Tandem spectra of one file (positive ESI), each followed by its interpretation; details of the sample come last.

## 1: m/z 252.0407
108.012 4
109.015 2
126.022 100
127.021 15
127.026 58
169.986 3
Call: Tentative composition C4H15N2O6S2+. What was isolated is the M+1 isotope of that ion. RT 10.1 min. CE 30.

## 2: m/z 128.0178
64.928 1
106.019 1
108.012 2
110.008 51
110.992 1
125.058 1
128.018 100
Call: Tentative composition C2H7FNO2S+. RT 10.1 min. CE 30.
Annotated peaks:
110.008 C2H5FNOS+
128.018 precursor
Possible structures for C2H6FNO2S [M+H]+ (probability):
33% 2-aminoethanesulfonyl fluoride, NCCS(=O)(=O)F
67% other

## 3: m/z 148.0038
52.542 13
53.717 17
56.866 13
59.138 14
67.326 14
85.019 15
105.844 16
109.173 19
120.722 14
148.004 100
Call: Tentative composition C2H7NNaO3S+. This scan alone may not settle the call. RT 10.1 min. CE 30.

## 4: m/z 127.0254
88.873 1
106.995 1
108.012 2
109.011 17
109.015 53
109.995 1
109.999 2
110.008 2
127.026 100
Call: The ion is C2H8NO3S+. What was isolated is the M+1 isotope of that ion. RT 10.1 min. CE 30.

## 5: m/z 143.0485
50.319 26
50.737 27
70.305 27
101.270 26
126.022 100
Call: The ion is C2H11N2O3S+. This scan alone may not settle the call. Much of the strong signal is not assigned to this ion. RT 10.1 min. CE 30.

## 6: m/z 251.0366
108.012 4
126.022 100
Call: The ion is C4H15N2O6S2+. RT 10.2 min. CE 30.
Annotated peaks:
126.022 C2H8NO3S+

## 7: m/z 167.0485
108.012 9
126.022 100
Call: The ion is C4H11N2O3S+. Class: Organic sulfonic acids and derivatives. RT 10.2 min. CE 30.
Annotated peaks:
108.012 C2H6NO2S+
126.022 C2H8NO3S+

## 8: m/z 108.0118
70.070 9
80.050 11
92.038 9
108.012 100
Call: Tentative composition C2H6NO2S+. This ion alone may not settle the call. RT 10.2 min. CE 30.

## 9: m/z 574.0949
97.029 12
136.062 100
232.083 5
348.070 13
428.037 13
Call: Likely formula C16H25N5O14P2 ([M+H]+, ion C16H26N5O14P2+). Class: Purine nucleotides. RT 10.2 min. CE 30.
Annotated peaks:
97.029 C5H5O2+
136.062 C5H6N5+
Possible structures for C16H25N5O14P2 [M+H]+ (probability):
17% CC1OC(OP(=O)(O)OP(=O)(O)OCC2OC(n3cnc4c(N)ncnc43)C(O)C2O)C(O)C(O)C1O
4% CC(OP(=O)(OCC1OC(n2cnc3c(N)ncnc32)C(O)C1O)OP(=O)(O)O)C(O)C(O)C(O)C=O
79% other

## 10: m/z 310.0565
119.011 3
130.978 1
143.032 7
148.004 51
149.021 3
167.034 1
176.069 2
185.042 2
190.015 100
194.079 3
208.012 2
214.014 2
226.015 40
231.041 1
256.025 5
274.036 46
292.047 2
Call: Likely formula C8H17NO8S ([M+Na]+, ion C8H17NNaO8S+). RT 10.2 min. CE 30.
Annotated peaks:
143.032 C4H8NaO4+
148.004 C2H7NNaO3S+
190.015 C4H9NNaO4S+
Possible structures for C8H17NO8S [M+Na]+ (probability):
18% O=CC(NCCS(=O)(=O)O)C(O)C(O)C(O)CO (in silico)
82% other

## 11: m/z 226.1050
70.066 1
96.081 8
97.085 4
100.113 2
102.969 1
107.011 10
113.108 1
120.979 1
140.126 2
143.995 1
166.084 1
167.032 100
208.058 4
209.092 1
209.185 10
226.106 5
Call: Tentatively Acetylcarnitine, CC(=O)OC(CC(=O)O)C[N+](C)(C)C (C9H17NO4, [M+Na]+). RT 10.2 min. CE 30.
Annotated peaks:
96.081 C6H10N+
107.011 C4H4NaO2+
167.032 C6H8NaO4+
226.106 precursor
Possible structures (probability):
67% Acetylcarnitine, CC(=O)OC(CC(=O)O)C[N+](C)(C)C as [M+Na]+
4% (2-acetyloxy-1-carboxypropyl)-trimethylazanium, CC(=O)OC(C)C(C(=O)[O-])[N+](C)(C)C as [M+Na]+
29% other

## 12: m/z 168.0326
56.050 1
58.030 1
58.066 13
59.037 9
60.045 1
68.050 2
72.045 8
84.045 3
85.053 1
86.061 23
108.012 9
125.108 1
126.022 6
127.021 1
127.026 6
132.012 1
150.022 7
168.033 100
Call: Tentatively 2-(2-oxoethylamino)ethanesulfonic acid, O=CCNCCS(=O)(=O)O (C4H9NO4S, [M+H]+). RT 10.2 min. CE 30.
Annotated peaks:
56.050 C3H6N+
58.066 C3H8N+
68.050 C4H6N+
72.045 C3H6NO+
84.045 C4H6NO+
86.061 C4H8NO+
108.012 C2H6NO2S+
126.022 C2H8NO3S+
132.012 C4H6NO2S+
150.022 C4H8NO3S+
168.033 precursor
Possible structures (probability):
54% 2-(2-oxoethylamino)ethanesulfonic acid, O=CCNCCS(=O)(=O)O as [M+H]+
10% 2-(2,2-dihydroxyethylamino)ethanesulfonic acid, O=S(=O)(O)CCNCC(O)O as [M+H-H2O]+
6% N-Acetyltaurine, CC(=O)NCCS(=O)(=O)O as [M+H]+
30% other

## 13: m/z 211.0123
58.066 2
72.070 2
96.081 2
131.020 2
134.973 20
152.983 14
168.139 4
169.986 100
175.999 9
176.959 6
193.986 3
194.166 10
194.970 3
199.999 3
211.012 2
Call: Reads as inorganic or metal-containing ion. RT 10.2 min. CE 30.

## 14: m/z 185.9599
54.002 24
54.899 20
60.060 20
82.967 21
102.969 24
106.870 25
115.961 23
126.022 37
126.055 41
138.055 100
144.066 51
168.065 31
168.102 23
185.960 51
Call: Tentative composition C2H6KNNaO3S+. This ion alone may not settle the call. Much of the strong signal is not assigned to this ion. RT 10.2 min. CE 30.

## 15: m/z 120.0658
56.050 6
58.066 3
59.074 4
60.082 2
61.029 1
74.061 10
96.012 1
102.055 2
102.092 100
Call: [M+H]+ of C4H9NO3, probably threonine, CC(O)C(N)C(=O)O. Much of the strong signal is not assigned to this ion. The spectrum may be mixed. RT 10.3 min. CE 30.

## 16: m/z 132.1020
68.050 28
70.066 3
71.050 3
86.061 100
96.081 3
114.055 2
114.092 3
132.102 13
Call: Likely formula C6H13NO2 ([M+H]+, ion C6H14NO2+). The spectrum may be mixed. RT 10.3 min. CE 30.
Annotated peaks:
68.050 C4H6N+
86.061 C4H8NO+
132.102 precursor

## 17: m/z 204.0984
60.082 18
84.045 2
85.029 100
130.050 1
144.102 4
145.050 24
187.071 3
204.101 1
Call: Small ions: 145.050 C6H9O4+, 85.029 C4H5O2+. Commonly read as 85.029 (the acylcarnitine marker), though other structures fit. No formula scored well. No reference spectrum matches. The spectrum may be mixed. RT 10.3 min. CE 30.

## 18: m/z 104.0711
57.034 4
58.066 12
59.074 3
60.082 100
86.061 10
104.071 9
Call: Likely formula C4H9NO2 ([M+H]+, ion C4H10NO2+). RT 10.4 min. CE 30.
Annotated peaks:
57.034 C3H5O+
58.066 C3H8N+
60.082 C3H10N+
86.061 C4H8NO+
104.071 precursor

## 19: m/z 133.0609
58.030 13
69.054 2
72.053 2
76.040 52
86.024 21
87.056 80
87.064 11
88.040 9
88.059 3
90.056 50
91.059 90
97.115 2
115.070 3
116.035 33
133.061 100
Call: Likely formula C4H8N2O3 ([M+H]+, ion C4H9N2O3+). Class: Carboxylic acids and derivatives. RT 10.4 min. CE 30.
Annotated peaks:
58.030 C2H4NO+
76.040 C2H6NO2+
86.024 C3H4NO2+
87.056 C3H7N2O+
88.040 C3H6NO2+
90.056 C3H8NO2+
116.035 C4H6NO3+
133.061 precursor
Possible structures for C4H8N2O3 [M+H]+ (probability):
30% Glycyl-glycine, NCC(=O)NCC(=O)O
12% 2-(2-aminooxyethenylamino)acetic acid, NOC=CNCC(=O)O
58% other

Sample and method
Organism or sample type: Mus musculus
Mass spectrometer: Thermo Q Exactive HF-X Orbitrap
Study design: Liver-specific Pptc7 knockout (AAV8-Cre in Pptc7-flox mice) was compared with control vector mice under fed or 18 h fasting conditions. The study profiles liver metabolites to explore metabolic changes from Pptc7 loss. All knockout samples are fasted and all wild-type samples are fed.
Run details: material: Liver; extract: acetonitrile/methanol/water 4/4/2; treatment: fasting 18 h; genotype: hepatic Pptc7 knockout; method: HILIC positive mode
Data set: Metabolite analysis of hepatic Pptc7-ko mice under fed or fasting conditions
